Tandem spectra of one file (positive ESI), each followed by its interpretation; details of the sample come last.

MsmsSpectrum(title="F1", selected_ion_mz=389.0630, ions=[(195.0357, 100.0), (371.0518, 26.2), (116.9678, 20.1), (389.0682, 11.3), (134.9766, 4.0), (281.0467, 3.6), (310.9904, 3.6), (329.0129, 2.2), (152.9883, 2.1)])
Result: Possibly a dimer of the ion at 195.0357. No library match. No confident formula. Precursor loses H2O to 371.0518. Retention 1.4 min.

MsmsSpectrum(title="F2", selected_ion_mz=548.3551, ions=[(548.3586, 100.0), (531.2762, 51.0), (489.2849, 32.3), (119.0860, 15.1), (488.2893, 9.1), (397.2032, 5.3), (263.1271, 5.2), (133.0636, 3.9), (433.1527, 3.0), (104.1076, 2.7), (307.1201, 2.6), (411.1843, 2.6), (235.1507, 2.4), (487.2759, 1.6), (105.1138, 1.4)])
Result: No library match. No confident formula. Precursor loses C3H9N to 489.2849. By mass alone: 119.0860 C9H11+, 104.1076 C5H14NO+. Retention 2.5 min.

MsmsSpectrum(title="F3", selected_ion_mz=583.3848, ions=[(219.1751, 100.0, "C15H23O+"), (583.3867, 53.7, "precursor"), (525.3745, 10.4), (203.1436, 2.0)])
Result: Best ion formula, uncertain: C33H51N4O5+. Retention 2.6 min.
Structure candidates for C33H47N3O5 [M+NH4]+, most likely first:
- CC(C)(C)c1cc(Cn2c(=O)[nH]c(=O)n(Cc3cc(C(C)(C)C)c(O)c(C(C)(C)C)c3)c2=O)cc(C(C)(C)C)c1O, p=0.46
- other, p=0.54

MsmsSpectrum(title="F4", selected_ion_mz=458.4173, ions=[(458.4207, 100.0, "precursor"), (325.3096, 16.3, "C21H41O2+"), (174.1497, 12.5, "C9H20NO2+"), (423.3264, 3.2), (156.1322, 2.3), (325.3373, 2.1), (156.1441, 1.0), (98.0981, 0.8)])
Result: Ion C27H56NO4+, likely [M+H]+ of C27H55NO4; structure open. This scan alone may not settle the call. Retention 5.3 min.

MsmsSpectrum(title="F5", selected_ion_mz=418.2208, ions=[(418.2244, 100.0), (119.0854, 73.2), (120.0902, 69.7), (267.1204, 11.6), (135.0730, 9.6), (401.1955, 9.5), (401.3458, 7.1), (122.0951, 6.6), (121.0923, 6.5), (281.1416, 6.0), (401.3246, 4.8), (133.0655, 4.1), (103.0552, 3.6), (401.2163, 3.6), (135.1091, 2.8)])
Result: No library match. Candidate ion formulas, none certain: C21H33NNaO6+ (70% of fragment height). Precursor loses NH3 to 401.1955. By mass alone: 119.0854 C9H11+. Retention 0.6 min.

MsmsSpectrum(title="F6", selected_ion_mz=834.5909, ions=[(834.5953, 100.0, "precursor"), (816.5852, 87.6, "C44H82NO12+"), (492.4790, 77.6, "C32H62NO2+"), (510.4847, 17.5), (774.5145, 14.6, "C41H74O13+•"), (236.2372, 13.7, "C16H30N+"), (474.4690, 11.9, "C32H60NO+"), (264.2684, 10.2, "C18H34N+"), (654.5284, 2.6), (799.5738, 2.5), (774.5580, 2.3), (831.9425, 1.9)])
Result: Tentatively the lipid Hex2Cer 32:1;O2 (C44H83NO13, [M+H]+). Retention 5.2 min.

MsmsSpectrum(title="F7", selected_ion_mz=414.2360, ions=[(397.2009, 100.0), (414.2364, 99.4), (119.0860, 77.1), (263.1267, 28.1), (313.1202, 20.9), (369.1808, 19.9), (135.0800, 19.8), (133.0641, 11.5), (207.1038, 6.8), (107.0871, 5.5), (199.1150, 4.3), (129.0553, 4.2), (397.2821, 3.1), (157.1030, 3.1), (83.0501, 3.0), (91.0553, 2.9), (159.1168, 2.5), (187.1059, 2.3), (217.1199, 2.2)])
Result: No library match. No confident formula. Precursor loses C2H7N to 369.1808. By mass alone: 119.0860 C9H11+. Retention 0.9 min.

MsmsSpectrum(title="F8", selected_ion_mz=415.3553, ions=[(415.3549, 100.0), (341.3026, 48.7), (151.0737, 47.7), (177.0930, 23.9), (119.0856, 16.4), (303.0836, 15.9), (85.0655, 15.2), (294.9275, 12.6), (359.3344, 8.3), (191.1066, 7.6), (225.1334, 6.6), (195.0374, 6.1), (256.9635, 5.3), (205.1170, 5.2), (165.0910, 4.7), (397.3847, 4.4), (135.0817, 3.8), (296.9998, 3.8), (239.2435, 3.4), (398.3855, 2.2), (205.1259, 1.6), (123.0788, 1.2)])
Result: Best ion formula, uncertain: C28H47O2+. This scan alone may not settle the call. Retention 5.1 min.

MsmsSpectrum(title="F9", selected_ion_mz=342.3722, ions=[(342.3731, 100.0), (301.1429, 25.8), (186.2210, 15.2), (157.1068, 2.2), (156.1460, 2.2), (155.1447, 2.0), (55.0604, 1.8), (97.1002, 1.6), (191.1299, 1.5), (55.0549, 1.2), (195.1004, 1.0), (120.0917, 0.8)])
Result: Best ion formula, uncertain: C22H48NO+. This spectrum alone may not be enough to confirm it. Retention 1.2 min.

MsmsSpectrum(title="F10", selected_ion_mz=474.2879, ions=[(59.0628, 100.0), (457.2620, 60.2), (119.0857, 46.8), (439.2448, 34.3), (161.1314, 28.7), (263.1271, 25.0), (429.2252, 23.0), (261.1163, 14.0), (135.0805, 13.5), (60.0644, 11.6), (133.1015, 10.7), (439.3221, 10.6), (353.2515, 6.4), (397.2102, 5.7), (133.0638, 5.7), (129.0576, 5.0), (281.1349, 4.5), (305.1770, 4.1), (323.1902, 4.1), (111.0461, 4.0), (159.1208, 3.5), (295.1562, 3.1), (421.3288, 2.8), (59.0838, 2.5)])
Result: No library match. No confident formula. Precursor loses NH3 to 457.2620. By mass alone: 133.1015 C10H13+, 119.0857 C9H11+. Retention 0.9 min.

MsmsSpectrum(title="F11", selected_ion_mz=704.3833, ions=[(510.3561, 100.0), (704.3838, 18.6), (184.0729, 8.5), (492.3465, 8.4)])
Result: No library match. Candidate ion formulas, none certain: C34H58NO14+ (87% of fragment height); C38H58NO9S+ (93% of fragment height). Retention 2.1 min.

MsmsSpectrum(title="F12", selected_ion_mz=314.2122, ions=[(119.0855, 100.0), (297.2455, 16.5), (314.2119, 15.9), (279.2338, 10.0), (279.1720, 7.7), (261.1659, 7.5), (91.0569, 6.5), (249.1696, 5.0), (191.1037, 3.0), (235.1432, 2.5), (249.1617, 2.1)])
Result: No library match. Candidate ion formulas, none certain: C20H28NO2+ (39% of fragment height). If right, neutral C20H27NO2, [M+H]+. Assuming C20H28NO2+: assigned ions: 261.1659 C20H21+, 119.0855 C9H11+. Retention 1.4 min.

MsmsSpectrum(title="F13", selected_ion_mz=610.5054, ions=[(575.4630, 100.0), (593.4757, 81.6, "C36H65O6+"), (557.4598, 38.6, "C36H61O4+"), (279.2324, 36.7, "C18H31O2+"), (610.5074, 26.1, "precursor"), (295.2292, 14.1), (277.2147, 12.6), (403.3520, 12.5), (297.2401, 12.4), (355.0673, 10.7), (463.3413, 8.3), (403.3706, 8.2), (490.2215, 7.5), (387.3564, 7.4), (539.4388, 6.1), (529.4673, 5.5), (508.2343, 5.1), (391.3613, 5.0), (195.0352, 4.9), (416.2165, 4.9), (389.3398, 4.7, "C26H45O2+"), (177.1677, 4.5), (313.2361, 4.3, "C18H33O4+"), (196.0376, 4.2), (461.3734, 4.1), (185.1142, 3.9), (417.3310, 3.9), (550.3134, 3.5)])
Result: Best ion formula, uncertain: C36H68NO6+. This ion alone may not settle the call. Retention 2.4 min.

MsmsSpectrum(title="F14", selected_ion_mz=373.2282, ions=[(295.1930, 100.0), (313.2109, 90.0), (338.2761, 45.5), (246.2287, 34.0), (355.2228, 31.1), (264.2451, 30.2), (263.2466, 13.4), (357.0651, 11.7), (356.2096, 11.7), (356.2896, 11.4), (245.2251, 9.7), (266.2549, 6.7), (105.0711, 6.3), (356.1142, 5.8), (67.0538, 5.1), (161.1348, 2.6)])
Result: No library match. No confident formula. By mass alone: 105.0711 C8H9+, 67.0538 C5H7+. Retention 2.3 min.

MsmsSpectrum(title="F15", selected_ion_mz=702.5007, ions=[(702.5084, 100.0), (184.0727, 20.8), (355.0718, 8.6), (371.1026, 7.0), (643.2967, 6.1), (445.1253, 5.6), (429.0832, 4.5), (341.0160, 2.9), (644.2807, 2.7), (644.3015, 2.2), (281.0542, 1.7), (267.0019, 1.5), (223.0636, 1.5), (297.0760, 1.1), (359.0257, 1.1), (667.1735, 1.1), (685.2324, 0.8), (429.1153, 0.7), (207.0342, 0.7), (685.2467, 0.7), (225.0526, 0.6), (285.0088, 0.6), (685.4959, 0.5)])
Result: Ion C38H73NO8P+, likely [M+H]+ of C38H72NO8P; structure open. Retention 5.0 min.

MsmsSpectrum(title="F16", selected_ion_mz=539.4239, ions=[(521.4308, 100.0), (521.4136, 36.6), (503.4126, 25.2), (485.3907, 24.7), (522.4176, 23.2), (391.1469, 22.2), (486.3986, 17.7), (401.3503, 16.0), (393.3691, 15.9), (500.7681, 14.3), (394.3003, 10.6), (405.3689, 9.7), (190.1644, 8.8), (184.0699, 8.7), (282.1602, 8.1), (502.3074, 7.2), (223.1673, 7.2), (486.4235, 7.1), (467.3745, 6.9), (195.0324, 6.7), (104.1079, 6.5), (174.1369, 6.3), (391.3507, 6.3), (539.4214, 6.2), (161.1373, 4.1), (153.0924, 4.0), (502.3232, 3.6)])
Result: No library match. No confident formula. Precursor loses H2O to 521.4136, C6H10O4 to 393.3691. By mass alone: 104.1079 C5H14NO+. Retention 1.5 min.

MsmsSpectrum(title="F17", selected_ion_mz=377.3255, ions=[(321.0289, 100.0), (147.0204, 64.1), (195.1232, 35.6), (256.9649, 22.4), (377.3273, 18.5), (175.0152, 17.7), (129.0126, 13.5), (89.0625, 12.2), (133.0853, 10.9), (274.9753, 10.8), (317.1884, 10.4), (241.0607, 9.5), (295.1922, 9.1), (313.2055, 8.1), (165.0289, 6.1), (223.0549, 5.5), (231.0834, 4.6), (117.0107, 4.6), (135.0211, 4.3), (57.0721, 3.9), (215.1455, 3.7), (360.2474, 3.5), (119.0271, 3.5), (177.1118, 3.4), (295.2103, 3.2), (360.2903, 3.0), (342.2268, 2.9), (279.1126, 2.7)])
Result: Best ion formula, uncertain: C21H45O5+. Retention 2.2 min.

MsmsSpectrum(title="F18", selected_ion_mz=491.2275, ions=[(435.1692, 100.0, "C19H33O7P2+"), (229.0031, 34.9, "C5H11O6P2+"), (379.1059, 12.4, "C15H25O7P2+"), (183.0411, 10.5), (491.2317, 10.5, "precursor"), (117.0112, 7.1), (417.1540, 6.8), (165.0298, 6.0), (147.0185, 5.1), (151.1140, 2.2), (82.9876, 2.1)])
Result: Best ion formula, uncertain: C23H41O7P2+. Retention 1.9 min.

MsmsSpectrum(title="F19", selected_ion_mz=558.4749, ions=[(281.2469, 100.0, "C18H33O2+"), (523.4385, 81.8, "C32H59O5+"), (317.2710, 64.9, "C18H37O4+"), (299.2568, 52.9, "C18H35O3+"), (505.4220, 44.4), (225.1814, 26.2), (261.2069, 25.9, "C14H29O4+"), (127.1113, 19.0, "C8H15O+"), (207.1751, 18.9, "C14H23O+"), (263.2348, 16.7), (541.4070, 16.0), (417.3186, 15.2), (245.2282, 14.1, "C18H29+"), (505.4399, 13.8), (417.2966, 13.4), (541.4374, 13.3), (498.2764, 12.8), (189.1666, 11.4), (195.0329, 10.8), (541.4566, 10.0), (487.4241, 9.5), (135.1155, 8.0), (109.1034, 7.8), (197.1903, 7.2, "C13H25O+"), (243.1930, 6.7), (363.2989, 6.5), (347.2934, 6.4), (318.2016, 6.1)])
Result: Best ion formula, uncertain: C32H64NO6+. Retention 2.0 min.

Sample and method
Organism: Homo sapiens
Run details: method: positive mode; treatment: aromatase inhibitor therapy; clinical group: stopped therapy within 6 months due to arthralgia; material: serum; time: 3 months
Dataset: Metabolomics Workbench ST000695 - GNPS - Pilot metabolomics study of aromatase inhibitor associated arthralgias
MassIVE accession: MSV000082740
